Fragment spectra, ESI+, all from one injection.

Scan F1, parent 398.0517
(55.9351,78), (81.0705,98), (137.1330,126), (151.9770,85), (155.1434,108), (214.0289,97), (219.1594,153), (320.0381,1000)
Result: By mass alone: 155.1434 C10H19O+, 137.1330 C10H17+. Formula candidates: C14H17NNaO9S+ (60% of fragment height). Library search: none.

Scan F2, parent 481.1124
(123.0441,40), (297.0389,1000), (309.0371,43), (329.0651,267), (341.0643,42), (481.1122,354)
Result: Ion C25H21O10+, likely [M+H]+ of C25H20O10; structure open.
Assigned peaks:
  123.0441 C7H7O2+
  297.0389 C16H9O6+
  329.0651 C17H13O7+
  481.1122 precursor

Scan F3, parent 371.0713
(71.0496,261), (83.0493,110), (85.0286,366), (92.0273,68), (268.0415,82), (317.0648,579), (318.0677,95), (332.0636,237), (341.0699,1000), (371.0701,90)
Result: By mass alone: 85.0286 C4H5O2+, 83.0493 C5H7O+, 71.0496 C4H7O+. Formula: undetermined. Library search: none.

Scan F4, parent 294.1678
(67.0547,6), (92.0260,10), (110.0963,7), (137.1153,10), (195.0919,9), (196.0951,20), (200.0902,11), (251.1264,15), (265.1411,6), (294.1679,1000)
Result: The ion is C19H21N2O+. What was isolated is the M+1 isotope of that ion.

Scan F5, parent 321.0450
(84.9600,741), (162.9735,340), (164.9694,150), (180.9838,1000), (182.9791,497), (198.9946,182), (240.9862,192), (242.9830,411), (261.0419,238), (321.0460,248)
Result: Reads as inorganic or metal-containing ion.

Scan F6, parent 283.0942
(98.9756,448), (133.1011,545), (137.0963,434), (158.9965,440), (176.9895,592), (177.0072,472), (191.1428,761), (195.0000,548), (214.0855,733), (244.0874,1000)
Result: By mass alone: 137.0963 C9H13O+, 133.1011 C10H13+. Formula: undetermined. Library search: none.

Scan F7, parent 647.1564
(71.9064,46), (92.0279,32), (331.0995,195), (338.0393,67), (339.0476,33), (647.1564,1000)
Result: [M+Na]+ of C28H32O16; probably isorhamnetin-3-O-rutinoside, COc1cc(-c2oc3cc(O)cc(O)c3c(=O)c2OC2OC(COC3OC(C)C(O)C(O)C3O)C(O)C(O)C2O)ccc1O or a near isomer.
Chance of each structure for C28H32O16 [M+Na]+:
  isorhamnetin-3-O-rutinoside, COc1cc(-c2oc3cc(O)cc(O)c3c(=O)c2OC2OC(COC3OC(C)C(O)C(O)C3O)C(O)C(O)C2O)ccc1O 13%
  Isorhamnetin 3-O-neohesperidoside, COc1cc(-c2oc3cc(O)cc(O)c3c(=O)c2OC2OC(CO)C(O)C(O)C2OC2OC(C)C(O)C(O)C2O)ccc1O 11%
  COc1cc(-c2oc3cc(O)cc(O)c3c(=O)c2OCC2OC(OC3OC(C)C(O)C(O)C3O)C(O)C(O)C2O)ccc1O 6%
  COc1cc(-c2oc3cc(O)cc(O)c3c(=O)c2OC2OC(CO)C(OC3OC(C)C(O)C(O)C3O)C(O)C2O)ccc1O 4%
  7-O-Methylrutin, COc1cc(O)c2c(=O)c(OC3OC(COC4OC(C)C(O)C(O)C4O)C(O)C(O)C3O)c(-c3ccc(O)c(O)c3)oc2c1 3%
  not listed 63%
Assigned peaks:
  331.0995 C12H20NaO9+
  338.0393 C16H11NaO7+•
  339.0476 C16H12NaO7+
  647.1564 precursor

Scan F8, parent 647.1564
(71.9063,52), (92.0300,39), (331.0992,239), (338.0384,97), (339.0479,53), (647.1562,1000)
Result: [M+Na]+ of C28H32O16; probably isorhamnetin-3-O-rutinoside, COc1cc(-c2oc3cc(O)cc(O)c3c(=O)c2OC2OC(COC3OC(C)C(O)C(O)C3O)C(O)C(O)C2O)ccc1O or a near isomer. Likely class: Flavonoids.
Chance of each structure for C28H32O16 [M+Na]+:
  isorhamnetin-3-O-rutinoside, COc1cc(-c2oc3cc(O)cc(O)c3c(=O)c2OC2OC(COC3OC(C)C(O)C(O)C3O)C(O)C(O)C2O)ccc1O 13%
  Isorhamnetin 3-O-neohesperidoside, COc1cc(-c2oc3cc(O)cc(O)c3c(=O)c2OC2OC(CO)C(O)C(O)C2OC2OC(C)C(O)C(O)C2O)ccc1O 11%
  COc1cc(-c2oc3cc(O)cc(O)c3c(=O)c2OCC2OC(OC3OC(C)C(O)C(O)C3O)C(O)C(O)C2O)ccc1O 6%
  COc1cc(-c2oc3cc(O)cc(O)c3c(=O)c2OC2OC(CO)C(OC3OC(C)C(O)C(O)C3O)C(O)C2O)ccc1O 4%
  7-O-Methylrutin, COc1cc(O)c2c(=O)c(OC3OC(COC4OC(C)C(O)C(O)C4O)C(O)C(O)C3O)c(-c3ccc(O)c(O)c3)oc2c1 3%
  not listed 63%
Assigned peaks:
  331.0992 C12H20NaO9+
  339.0479 C16H12NaO7+
  647.1562 precursor

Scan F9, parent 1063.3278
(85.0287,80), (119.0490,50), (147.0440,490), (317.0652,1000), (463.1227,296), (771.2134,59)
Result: Tentatively COc1cc(-c2oc3cc(OC4OC(C)C(O)C(O)C4O)cc(O)c3c(=O)c2OC2OC(COC3OC(C)C(O)C(O)C3O)C(OC(=O)C=Cc3ccc(O)cc3)C(O)C2OC2OC(C)C(O)C(O)C2O)ccc1O or a related isomer (C49H58O26, [M+H]+).
Chance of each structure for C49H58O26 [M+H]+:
  COc1cc(-c2oc3cc(OC4OC(C)C(O)C(O)C4O)cc(O)c3c(=O)c2OC2OC(COC3OC(C)C(O)C(O)C3O)C(OC(=O)C=Cc3ccc(O)cc3)C(O)C2OC2OC(C)C(O)C(O)C2O)ccc1O 14%
  COc1cc(-c2oc3c(OC4OC(C)C(O)C(O)C4O)ccc(O)c3c(=O)c2OC2OC(COC3OC(C)C(O)C(O)C3O)C(OC(=O)C=Cc3ccc(O)cc3)C(O)C2OC2OC(C)C(O)C(O)C2O)ccc1O 5%
  COc1cc(-c2oc3c(OC4OC(C)C(O)C(O)C4O)ccc(O)c3c(=O)c2OC2OC(COC3OC(C)C(O)C(O)C3O)C(O)C(OC(=O)C=Cc3ccc(O)cc3)C2OC2OC(C)C(O)C(O)C2O)ccc1O 3%
  not listed 78%
Assigned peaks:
  85.0287 C4H5O2+
  119.0490 C8H7O+
  147.0440 C9H7O2+
  317.0652 C16H13O7+
  463.1227 C22H23O11+
  771.2134 C37H39O18+

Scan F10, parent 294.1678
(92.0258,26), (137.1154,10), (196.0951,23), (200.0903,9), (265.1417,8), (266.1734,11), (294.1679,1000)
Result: Tentative composition C19H21N2O+. What was isolated is the M+1 isotope of that ion.

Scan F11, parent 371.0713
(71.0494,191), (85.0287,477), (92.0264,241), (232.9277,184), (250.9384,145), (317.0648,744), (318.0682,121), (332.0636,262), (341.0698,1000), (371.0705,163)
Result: By mass alone: 85.0287 C4H5O2+, 71.0494 C4H7O+. Formula: undetermined. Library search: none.

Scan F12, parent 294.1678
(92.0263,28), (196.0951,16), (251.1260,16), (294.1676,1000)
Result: Tentative composition C19H21N2O+. What was isolated is the M+1 isotope of that ion.

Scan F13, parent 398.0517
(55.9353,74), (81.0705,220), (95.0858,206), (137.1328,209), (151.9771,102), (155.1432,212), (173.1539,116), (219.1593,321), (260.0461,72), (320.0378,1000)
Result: By mass alone: 173.1539 C10H21O2+, 155.1432 C10H19O+, 137.1328 C10H17+, 95.0858 C7H11+. Formula: undetermined. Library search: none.

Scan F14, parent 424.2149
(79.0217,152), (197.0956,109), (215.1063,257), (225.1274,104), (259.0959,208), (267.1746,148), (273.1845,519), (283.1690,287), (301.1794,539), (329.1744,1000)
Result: Formula candidates: C22H34NO5S+ (97% of fragment height). Top candidate: [M+H]+ of C22H33NO5S. Under C22H34NO5S+: fragment formulas: 329.1744 C20H25O4+, 301.1794 C19H25O3+, 283.1690 C19H23O2+, 273.1845 C18H25O2+, 267.1746 C19H23O+, 259.0959 C15H15O4+, 225.1274 C16H17O+, 215.1063 C14H15O2+, 197.0956 C14H13O+, 79.0217 C2H7OS+. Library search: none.

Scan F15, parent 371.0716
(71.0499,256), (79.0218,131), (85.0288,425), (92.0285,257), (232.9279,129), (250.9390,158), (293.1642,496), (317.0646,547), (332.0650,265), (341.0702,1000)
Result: By mass alone: 85.0288 C4H5O2+. Formula: undetermined. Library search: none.

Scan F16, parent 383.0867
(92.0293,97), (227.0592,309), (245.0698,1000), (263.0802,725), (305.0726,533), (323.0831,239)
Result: Formula candidates: C11H19N4O9S+ (100% of fragment height). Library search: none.

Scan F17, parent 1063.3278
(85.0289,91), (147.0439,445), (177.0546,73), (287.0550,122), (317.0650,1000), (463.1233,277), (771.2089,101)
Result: Tentatively COc1cc(-c2oc3cc(OC4OC(C)C(O)C(O)C4O)cc(O)c3c(=O)c2OC2OC(COC3OC(C)C(O)C(O)C3O)C(OC(=O)C=Cc3ccc(O)cc3)C(O)C2OC2OC(C)C(O)C(O)C2O)ccc1O or a related isomer (C49H58O26, [M+H]+). Likely class: Flavonoids.
Chance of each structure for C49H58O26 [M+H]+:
  COc1cc(-c2oc3cc(OC4OC(C)C(O)C(O)C4O)cc(O)c3c(=O)c2OC2OC(COC3OC(C)C(O)C(O)C3O)C(OC(=O)C=Cc3ccc(O)cc3)C(O)C2OC2OC(C)C(O)C(O)C2O)ccc1O 14%
  COc1cc(-c2oc3c(OC4OC(C)C(O)C(O)C4O)ccc(O)c3c(=O)c2OC2OC(COC3OC(C)C(O)C(O)C3O)C(OC(=O)C=Cc3ccc(O)cc3)C(O)C2OC2OC(C)C(O)C(O)C2O)ccc1O 5%
  COc1cc(-c2oc3c(OC4OC(C)C(O)C(O)C4O)ccc(O)c3c(=O)c2OC2OC(COC3OC(C)C(O)C(O)C3O)C(O)C(OC(=O)C=Cc3ccc(O)cc3)C2OC2OC(C)C(O)C(O)C2O)ccc1O 3%
  not listed 78%
Assigned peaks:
  85.0289 C4H5O2+
  147.0439 C9H7O2+
  177.0546 C10H9O3+
  287.0550 C15H11O6+
  317.0650 C16H13O7+
  463.1233 C22H23O11+

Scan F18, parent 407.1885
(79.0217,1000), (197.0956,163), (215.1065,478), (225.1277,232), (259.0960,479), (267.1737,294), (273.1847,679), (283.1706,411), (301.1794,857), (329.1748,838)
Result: Formula candidates: C22H31O5S+ (91% of fragment height). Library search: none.

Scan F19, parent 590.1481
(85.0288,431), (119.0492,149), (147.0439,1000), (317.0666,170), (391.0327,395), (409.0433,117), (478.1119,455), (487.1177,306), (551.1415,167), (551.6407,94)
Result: Tentative composition C25H29NNaO14+.
Assigned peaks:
  85.0288 C4H5O2+
  119.0492 C8H7O+
  147.0439 C9H7O2+
  317.0666 C16H13O7+

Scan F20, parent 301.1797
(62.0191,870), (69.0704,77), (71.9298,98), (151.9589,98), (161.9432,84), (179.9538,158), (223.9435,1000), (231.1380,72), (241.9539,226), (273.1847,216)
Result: The ion is C19H25O3+. A better scan would help confirm this. Much of the strong signal is not assigned to this ion.

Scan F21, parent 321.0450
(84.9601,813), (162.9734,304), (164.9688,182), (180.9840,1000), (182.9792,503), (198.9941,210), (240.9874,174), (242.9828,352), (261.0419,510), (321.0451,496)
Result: Reads as inorganic or metal-containing ion.

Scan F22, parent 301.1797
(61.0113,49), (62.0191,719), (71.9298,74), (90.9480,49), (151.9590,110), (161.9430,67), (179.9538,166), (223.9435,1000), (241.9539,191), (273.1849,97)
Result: The ion is C19H25O3+. A better scan would help confirm this. Much of the strong signal is not assigned to this ion.

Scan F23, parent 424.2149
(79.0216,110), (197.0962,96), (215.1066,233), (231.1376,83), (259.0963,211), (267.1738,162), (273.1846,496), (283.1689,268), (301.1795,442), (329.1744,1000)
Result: Formula candidates: C22H34NO5S+ (85% of fragment height). Top candidate: [M+H]+ of C22H33NO5S. Under C22H34NO5S+: fragment formulas: 329.1744 C20H25O4+, 301.1795 C19H25O3+, 283.1689 C19H23O2+, 273.1846 C18H25O2+, 267.1738 C19H23O+, 259.0963 C15H15O4+, 231.1376 C15H19O2+, 215.1066 C14H15O2+, 197.0962 C14H13O+, 79.0216 C2H7OS+. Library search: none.

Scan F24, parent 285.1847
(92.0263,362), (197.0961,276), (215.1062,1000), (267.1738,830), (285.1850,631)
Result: Ion C19H25O2+, likely [M+H]+ of C19H24O2; structure open.
Chance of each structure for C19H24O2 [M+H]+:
  androst-4,9(11)-dien-3,17-dione, CC12CCC(=O)C=C1CCC1C2=CCC2(C)C(=O)CCC12 34%
  C=C(C)C(C)C1CC(=O)C(c2c(C)cc(C)cc2C)C1=O 13%
  Androsta-4,6-diene-3,17-dione, CC12CCC3C(C=CC4=CC(=O)CCC43C)C1CCC2=O 5%
  not listed 48%
Assigned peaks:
  92.0263 C6H4O+•
  197.0961 C14H13O+
  215.1062 C14H15O2+
  267.1738 C19H23O+
  285.1850 precursor

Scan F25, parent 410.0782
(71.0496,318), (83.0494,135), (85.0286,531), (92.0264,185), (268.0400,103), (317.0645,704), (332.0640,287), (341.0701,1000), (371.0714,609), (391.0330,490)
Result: By mass alone: 85.0286 C4H5O2+, 83.0494 C5H7O+, 71.0496 C4H7O+. Formula: undetermined. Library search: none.

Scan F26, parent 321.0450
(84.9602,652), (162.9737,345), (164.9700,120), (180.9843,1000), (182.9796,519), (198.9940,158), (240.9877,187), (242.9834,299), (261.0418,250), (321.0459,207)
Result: Reads as inorganic or metal-containing ion.

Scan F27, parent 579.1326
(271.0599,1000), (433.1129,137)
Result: Formula candidates: C26H27O15+ (100% of fragment height). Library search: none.

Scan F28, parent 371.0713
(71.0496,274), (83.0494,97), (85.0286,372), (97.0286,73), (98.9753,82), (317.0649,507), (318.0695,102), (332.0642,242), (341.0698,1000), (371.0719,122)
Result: By mass alone: 97.0286 C5H5O2+, 85.0286 C4H5O2+, 83.0494 C5H7O+, 71.0496 C4H7O+. Formula: undetermined. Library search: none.

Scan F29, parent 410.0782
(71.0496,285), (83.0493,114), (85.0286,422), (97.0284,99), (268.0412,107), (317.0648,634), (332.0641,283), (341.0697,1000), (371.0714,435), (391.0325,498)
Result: By mass alone: 97.0284 C5H5O2+, 85.0286 C4H5O2+, 83.0493 C5H7O+, 71.0496 C4H7O+. Formula: undetermined. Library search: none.

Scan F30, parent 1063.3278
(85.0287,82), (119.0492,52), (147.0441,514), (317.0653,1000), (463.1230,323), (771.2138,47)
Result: Tentatively COc1cc(-c2oc3cc(OC4OC(C)C(O)C(O)C4O)cc(O)c3c(=O)c2OC2OC(COC3OC(C)C(O)C(O)C3O)C(OC(=O)C=Cc3ccc(O)cc3)C(O)C2OC2OC(C)C(O)C(O)C2O)ccc1O or a related isomer (C49H58O26, [M+H]+). Likely class: Flavonoids.
Chance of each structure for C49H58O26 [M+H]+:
  COc1cc(-c2oc3cc(OC4OC(C)C(O)C(O)C4O)cc(O)c3c(=O)c2OC2OC(COC3OC(C)C(O)C(O)C3O)C(OC(=O)C=Cc3ccc(O)cc3)C(O)C2OC2OC(C)C(O)C(O)C2O)ccc1O 14%
  COc1cc(-c2oc3c(OC4OC(C)C(O)C(O)C4O)ccc(O)c3c(=O)c2OC2OC(COC3OC(C)C(O)C(O)C3O)C(OC(=O)C=Cc3ccc(O)cc3)C(O)C2OC2OC(C)C(O)C(O)C2O)ccc1O 5%
  COc1cc(-c2oc3c(OC4OC(C)C(O)C(O)C4O)ccc(O)c3c(=O)c2OC2OC(COC3OC(C)C(O)C(O)C3O)C(O)C(OC(=O)C=Cc3ccc(O)cc3)C2OC2OC(C)C(O)C(O)C2O)ccc1O 3%
  not listed 78%
Assigned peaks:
  85.0287 C4H5O2+
  119.0492 C8H7O+
  147.0441 C9H7O2+
  317.0653 C16H13O7+
  463.1230 C22H23O11+
  771.2138 C37H39O18+

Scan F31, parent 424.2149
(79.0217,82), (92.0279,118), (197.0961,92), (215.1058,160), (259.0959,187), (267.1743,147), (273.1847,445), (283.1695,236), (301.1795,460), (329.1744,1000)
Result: Formula candidates: C22H34NO5S+ (88% of fragment height). Top candidate: [M+H]+ of C22H33NO5S. Under C22H34NO5S+: fragments: 329.1744 C20H25O4+, 301.1795 C19H25O3+, 283.1695 C19H23O2+, 273.1847 C18H25O2+, 267.1743 C19H23O+, 259.0959 C15H15O4+, 215.1058 C14H15O2+, 197.0961 C14H13O+, 79.0217 C2H7OS+. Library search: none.

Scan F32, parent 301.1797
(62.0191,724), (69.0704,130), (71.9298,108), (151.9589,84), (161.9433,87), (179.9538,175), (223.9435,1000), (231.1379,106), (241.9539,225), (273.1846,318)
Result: The ion is C19H25O3+. A better scan would help confirm this. Much of the strong signal is not assigned to this ion.

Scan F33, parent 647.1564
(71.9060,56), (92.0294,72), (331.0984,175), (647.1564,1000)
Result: The ion is C28H32NaO16+. A better scan would help confirm this.

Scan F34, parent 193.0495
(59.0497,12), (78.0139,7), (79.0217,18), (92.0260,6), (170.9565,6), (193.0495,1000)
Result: Tentative composition C10H9O4+. Possibly formed in the source.
